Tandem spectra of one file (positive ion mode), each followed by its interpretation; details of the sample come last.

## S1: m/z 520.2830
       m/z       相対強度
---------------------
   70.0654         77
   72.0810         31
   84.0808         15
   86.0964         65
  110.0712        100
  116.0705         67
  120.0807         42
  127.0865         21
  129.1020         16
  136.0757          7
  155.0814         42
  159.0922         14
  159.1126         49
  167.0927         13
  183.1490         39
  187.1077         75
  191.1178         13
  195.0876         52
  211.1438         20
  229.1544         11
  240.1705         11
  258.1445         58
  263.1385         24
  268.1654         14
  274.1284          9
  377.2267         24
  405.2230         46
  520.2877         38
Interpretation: Low-mass fragments fit 159.1126 C7H15N2O2+, 155.0814 C7H11N2O2+, 120.0807 C8H10N+, 116.0705 C5H10NO2+, 110.0712 C5H8N3+, 86.0964 C5H12N+, 72.0810 C4H10N+, 70.0654 C4H8N+. Possible markers: 120.0807 (phenylalanine immonium), 110.0712 (histidine immonium), 86.0964 (leucine or isoleucine immonium). Candidate ion formulas, none certain: C27H42N3O5S+ 0.10. RT = 141 s

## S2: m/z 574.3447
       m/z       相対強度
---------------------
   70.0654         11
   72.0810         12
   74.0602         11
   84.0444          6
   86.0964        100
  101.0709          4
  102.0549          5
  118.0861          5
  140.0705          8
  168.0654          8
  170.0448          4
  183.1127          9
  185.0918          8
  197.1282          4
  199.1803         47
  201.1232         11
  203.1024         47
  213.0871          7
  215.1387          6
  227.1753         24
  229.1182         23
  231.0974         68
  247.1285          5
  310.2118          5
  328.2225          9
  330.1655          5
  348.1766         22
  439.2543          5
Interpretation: Likely formula C26H47N5O9 ([M+H]+, ion C26H48N5O9+). Likely class: Carboxylic acids and derivatives. (p = 0.88). RT = 133 s

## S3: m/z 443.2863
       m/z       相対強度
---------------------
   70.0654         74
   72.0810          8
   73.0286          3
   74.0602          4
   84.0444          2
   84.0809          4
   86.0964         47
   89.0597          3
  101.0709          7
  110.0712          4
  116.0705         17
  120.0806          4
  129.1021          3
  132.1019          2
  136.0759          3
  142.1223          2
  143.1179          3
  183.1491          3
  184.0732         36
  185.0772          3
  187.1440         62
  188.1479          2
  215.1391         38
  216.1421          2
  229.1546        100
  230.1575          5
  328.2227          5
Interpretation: Low-mass fragments fit 116.0705 C5H10NO2+, 101.0709 C4H9N2O+, 86.0964 C5H12N+, 72.0810 C4H10N+, 70.0654 C4H8N+. Possible markers: 70.0654 (proline immonium). Candidate ion formulas, none certain: C21H39N4O6+ 0.17. RT = 140 s

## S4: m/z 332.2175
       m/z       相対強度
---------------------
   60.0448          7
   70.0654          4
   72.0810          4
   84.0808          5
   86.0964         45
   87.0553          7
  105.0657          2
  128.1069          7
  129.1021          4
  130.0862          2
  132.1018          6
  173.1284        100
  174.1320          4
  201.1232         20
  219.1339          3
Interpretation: [M+H]+ of C15H29N3O5; a weak lead is Ser-Ile-Leu, CCC(C)C(NC(=O)C(N)CO)C(=O)NC(CC(C)C)C(=O)O or something close to it. Likely class: Carboxylic acids and derivatives. (p = 0.51). RT = 133 s.
Ranked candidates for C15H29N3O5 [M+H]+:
  Ser-Ile-Ile, CCC(C)C(NC(=O)C(NC(=O)C(N)CO)C(C)CC)C(=O)O, p=16%
  Ser-Ile-Leu, CCC(C)C(NC(=O)C(N)CO)C(=O)NC(CC(C)C)C(=O)O, p=10%
  Ser-Leu-Leu, CC(C)CC(NC(=O)C(CC(C)C)NC(=O)C(N)CO)C(=O)O, p=4%
  Ser-Leu-Ile, CCC(C)C(NC(=O)C(CC(C)C)NC(=O)C(N)CO)C(=O)O, p=4%
  none of these, p=66%

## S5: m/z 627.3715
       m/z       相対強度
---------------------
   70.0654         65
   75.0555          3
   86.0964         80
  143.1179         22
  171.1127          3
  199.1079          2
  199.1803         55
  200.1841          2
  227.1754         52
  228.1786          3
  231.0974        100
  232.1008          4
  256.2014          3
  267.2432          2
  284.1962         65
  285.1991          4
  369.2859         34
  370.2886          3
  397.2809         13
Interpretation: Tentative composition C29H51N6O9+. A better scan would help confirm this. (p = 0.73). RT = 140 s

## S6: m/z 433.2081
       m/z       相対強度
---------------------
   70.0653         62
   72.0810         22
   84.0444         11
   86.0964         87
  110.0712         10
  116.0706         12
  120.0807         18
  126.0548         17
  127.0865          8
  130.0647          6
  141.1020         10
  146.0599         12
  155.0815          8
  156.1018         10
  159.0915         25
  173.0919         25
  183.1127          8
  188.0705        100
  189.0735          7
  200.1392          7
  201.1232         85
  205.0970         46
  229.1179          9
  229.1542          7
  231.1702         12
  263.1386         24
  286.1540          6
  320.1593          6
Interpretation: [M+H]+ of C21H28N4O6; a weak lead is CCC(C)C(N)C(=O)NC(CC(=O)O)C(=O)NC(Cc1c[nH]c2ccccc12)C(=O)O or something close to it. Likely class: Polypeptides. (p = 0.59). RT = 131 s.
Ranked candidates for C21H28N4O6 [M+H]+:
  CCC(C)C(N)C(=O)NC(CC(=O)O)C(=O)NC(Cc1c[nH]c2ccccc12)C(=O)O, p=59%
  none of these, p=41%

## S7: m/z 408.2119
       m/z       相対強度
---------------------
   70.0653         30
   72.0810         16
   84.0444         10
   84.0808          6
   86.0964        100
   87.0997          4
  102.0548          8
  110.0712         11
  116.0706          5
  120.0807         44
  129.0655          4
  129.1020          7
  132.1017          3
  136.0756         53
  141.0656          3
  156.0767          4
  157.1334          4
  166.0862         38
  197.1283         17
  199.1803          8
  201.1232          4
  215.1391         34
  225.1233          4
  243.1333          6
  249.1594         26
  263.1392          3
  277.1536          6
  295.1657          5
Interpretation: [M+H]+ of C20H29N3O6; a weak lead is Glu-Ile-Phe, CCC(C)C(NC(=O)C(N)CCC(=O)O)C(=O)NC(Cc1ccccc1)C(=O)O or something close to it. Likely class: Polypeptides. (p = 0.52). RT = 129 s.
Ranked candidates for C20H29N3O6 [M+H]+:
  Glu-Ile-Phe, CCC(C)C(NC(=O)C(N)CCC(=O)O)C(=O)NC(Cc1ccccc1)C(=O)O, p=14%
  Glu-Leu-Phe, CC(C)CC(NC(=O)C(N)CCC(=O)O)C(=O)NC(Cc1ccccc1)C(=O)O, p=3%
  none of these, p=83%

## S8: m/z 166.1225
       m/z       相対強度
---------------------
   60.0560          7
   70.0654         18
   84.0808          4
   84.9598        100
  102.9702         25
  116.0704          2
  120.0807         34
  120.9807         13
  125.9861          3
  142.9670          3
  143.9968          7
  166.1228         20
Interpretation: Mass differences fit C2H6O to 120.0807. Composition C10H16NO+; not identified further. Some main peaks are unassigned, so the spectrum may be mixed. RT = 137 s

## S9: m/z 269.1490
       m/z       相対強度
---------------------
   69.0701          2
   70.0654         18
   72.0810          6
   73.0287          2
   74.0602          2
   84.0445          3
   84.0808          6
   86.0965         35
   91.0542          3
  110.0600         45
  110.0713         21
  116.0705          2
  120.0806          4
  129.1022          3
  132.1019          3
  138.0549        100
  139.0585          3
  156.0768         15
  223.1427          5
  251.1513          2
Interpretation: Tentative composition C13H21N2O4+. Another ion of the same compound would help confirm this. (p = 0.50). RT = 136 s

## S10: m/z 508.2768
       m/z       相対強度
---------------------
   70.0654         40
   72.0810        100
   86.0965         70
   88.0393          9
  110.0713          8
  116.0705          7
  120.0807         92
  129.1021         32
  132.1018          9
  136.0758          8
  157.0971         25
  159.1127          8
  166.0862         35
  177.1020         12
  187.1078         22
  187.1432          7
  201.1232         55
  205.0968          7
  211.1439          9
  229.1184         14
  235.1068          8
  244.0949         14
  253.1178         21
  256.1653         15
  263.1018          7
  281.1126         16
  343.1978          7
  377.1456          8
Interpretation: Low-mass fragments fit 157.0971 C7H13N2O2+, 132.1018 C6H14NO2+, 129.1021 C6H13N2O+, 120.0807 C8H10N+, 88.0393 C3H6NO2+, 86.0965 C5H12N+, 72.0810 C4H10N+, 70.0654 C4H8N+. Possible markers: 120.0807 (phenylalanine immonium), 86.0965 (leucine or isoleucine immonium), 70.0654 (proline immonium). RT = 128 s

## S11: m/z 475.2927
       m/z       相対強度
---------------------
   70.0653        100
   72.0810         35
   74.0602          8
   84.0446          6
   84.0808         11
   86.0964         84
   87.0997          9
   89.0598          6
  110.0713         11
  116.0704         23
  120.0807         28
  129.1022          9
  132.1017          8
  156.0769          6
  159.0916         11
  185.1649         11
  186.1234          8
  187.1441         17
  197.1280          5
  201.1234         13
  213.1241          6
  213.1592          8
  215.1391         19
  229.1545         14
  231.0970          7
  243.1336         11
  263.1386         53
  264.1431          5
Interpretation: Low-mass fragments fit 159.0916 C10H11N2+, 120.0807 C8H10N+, 116.0704 C5H10NO2+, 110.0713 C5H8N3+, 86.0964 C5H12N+, 84.0808 C5H10N+, 72.0810 C4H10N+, 70.0653 C4H8N+. Possible markers: 120.0807 (phenylalanine immonium), 86.0964 (leucine or isoleucine immonium), 70.0653 (proline immonium). RT = 141 s

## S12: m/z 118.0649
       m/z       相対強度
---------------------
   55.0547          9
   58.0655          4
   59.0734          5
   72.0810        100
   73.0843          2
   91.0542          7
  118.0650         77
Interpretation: Composition C8H8N+; not identified further. RT = 134 s

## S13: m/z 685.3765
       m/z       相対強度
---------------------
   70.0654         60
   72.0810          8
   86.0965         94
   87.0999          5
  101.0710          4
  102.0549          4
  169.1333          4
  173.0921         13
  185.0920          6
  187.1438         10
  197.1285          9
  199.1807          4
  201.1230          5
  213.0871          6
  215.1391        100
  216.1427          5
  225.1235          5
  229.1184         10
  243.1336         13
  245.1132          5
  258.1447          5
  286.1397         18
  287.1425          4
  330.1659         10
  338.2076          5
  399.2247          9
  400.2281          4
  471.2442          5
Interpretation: [M+H]+ of C31H52N6O11; a weak lead is CCC(C)C(NC(=O)C(N)CCC(=O)O)C(=O)NC(CC(=O)O)C(=O)NC(CC(C)C)C(=O)N1CCCC1C(=O)NC(C(=O)O)C(C)C or something close to it. (p = 0.51). RT = 135 s

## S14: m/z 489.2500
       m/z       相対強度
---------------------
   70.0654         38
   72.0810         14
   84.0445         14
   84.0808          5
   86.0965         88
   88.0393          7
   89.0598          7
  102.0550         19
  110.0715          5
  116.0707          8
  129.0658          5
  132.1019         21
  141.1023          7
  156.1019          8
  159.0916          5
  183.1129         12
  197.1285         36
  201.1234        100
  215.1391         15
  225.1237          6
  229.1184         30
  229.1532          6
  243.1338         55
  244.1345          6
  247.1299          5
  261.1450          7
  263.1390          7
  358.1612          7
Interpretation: Low-mass fragments fit 156.1019 C8H14NO2+, 132.1019 C6H14NO2+, 116.0707 C5H10NO2+, 102.0550 C4H8NO2+, 86.0965 C5H12N+, 84.0445 C4H6NO+, 72.0810 C4H10N+, 70.0654 C4H8N+. Possible markers: 86.0965 (leucine or isoleucine immonium), 70.0654 (proline immonium). RT = 126 s

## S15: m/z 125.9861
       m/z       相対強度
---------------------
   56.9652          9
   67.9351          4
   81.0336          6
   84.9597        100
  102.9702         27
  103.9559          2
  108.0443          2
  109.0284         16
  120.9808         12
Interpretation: Reads as calcium adduct ion (CaC3H4NO2+). (p = 0.65). RT = 136 s

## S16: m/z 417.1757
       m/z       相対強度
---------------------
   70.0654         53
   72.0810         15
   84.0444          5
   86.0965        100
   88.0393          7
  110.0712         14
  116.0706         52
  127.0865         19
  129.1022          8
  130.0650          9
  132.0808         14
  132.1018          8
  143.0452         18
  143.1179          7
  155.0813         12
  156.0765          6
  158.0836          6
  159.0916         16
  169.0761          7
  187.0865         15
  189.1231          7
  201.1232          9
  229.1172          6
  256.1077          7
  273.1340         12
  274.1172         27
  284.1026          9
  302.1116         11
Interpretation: Likely NC(CC(=O)O)C(=O)NC(Cc1c[nH]c2ccccc12)C(=O)N1CCCC1C(=O)O or a close isomer (C20H24N4O6, [M+H]+). Likely class: Carboxylic acids and derivatives. (p = 0.74). RT = 130 s.
Ranked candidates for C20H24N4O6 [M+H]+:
  NC(CC(=O)O)C(=O)NC(Cc1c[nH]c2ccccc12)C(=O)N1CCCC1C(=O)O, p=74%
  none of these, p=26%

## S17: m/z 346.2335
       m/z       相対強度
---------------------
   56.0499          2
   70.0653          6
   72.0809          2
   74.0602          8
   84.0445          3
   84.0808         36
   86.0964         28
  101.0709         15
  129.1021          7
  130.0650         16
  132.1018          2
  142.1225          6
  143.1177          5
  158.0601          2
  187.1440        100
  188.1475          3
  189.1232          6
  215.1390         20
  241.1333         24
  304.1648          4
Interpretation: [M+H]+ of C16H31N3O5; a weak lead is Thr-Leu-Ile, CCC(C)C(NC(=O)C(CC(C)C)NC(=O)C(N)C(C)O)C(=O)O or something close to it. Likely class: Polypeptides. (p = 0.52). RT = 132 s.
Ranked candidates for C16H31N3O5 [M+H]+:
  Thr-Ile-Ile, CCC(C)C(NC(=O)C(NC(=O)C(N)C(C)O)C(C)CC)C(=O)O, p=18%
  Thr-Leu-Ile, CCC(C)C(NC(=O)C(CC(C)C)NC(=O)C(N)C(C)O)C(=O)O, p=5%
  Thr-Ile-Leu, CCC(C)C(NC(=O)C(N)C(C)O)C(=O)NC(CC(C)C)C(=O)O, p=4%
  none of these, p=73%

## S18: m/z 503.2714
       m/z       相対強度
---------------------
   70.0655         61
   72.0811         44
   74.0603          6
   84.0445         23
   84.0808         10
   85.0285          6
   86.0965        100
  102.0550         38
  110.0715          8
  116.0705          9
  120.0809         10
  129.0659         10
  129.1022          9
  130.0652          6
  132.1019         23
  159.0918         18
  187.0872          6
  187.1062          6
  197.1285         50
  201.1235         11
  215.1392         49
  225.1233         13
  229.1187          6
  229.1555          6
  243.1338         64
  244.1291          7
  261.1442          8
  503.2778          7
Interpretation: Likely formula C22H38N4O9 ([M+H]+, ion C22H39N4O9+). (p = 0.72). RT = 127 s.
Ranked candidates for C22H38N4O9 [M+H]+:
  CC(C)CC(N)C(=O)NC(CCC(=O)O)C(=O)NC(CCC(=O)O)C(=O)NC(CC(C)C)C(=O)O, p=13%
  none of these, p=87%

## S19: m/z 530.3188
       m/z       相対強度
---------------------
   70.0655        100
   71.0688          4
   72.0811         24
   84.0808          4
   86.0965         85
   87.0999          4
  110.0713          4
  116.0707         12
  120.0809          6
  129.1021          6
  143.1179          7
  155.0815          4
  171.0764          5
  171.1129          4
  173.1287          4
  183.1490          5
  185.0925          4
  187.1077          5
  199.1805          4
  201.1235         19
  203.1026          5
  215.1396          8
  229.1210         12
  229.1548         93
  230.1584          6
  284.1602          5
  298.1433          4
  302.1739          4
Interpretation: Likely formula C24H43N5O8 ([M+H]+, ion C24H44N5O8+). A better scan would help confirm this. (p = 0.88). RT = 126 s

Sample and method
Source given for the study: environmental samples
Acquired on: Q Exactive
Preparation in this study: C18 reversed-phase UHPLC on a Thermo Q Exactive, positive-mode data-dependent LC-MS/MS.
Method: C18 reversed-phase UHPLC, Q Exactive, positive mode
Data set: EMP 500 Metabolomics
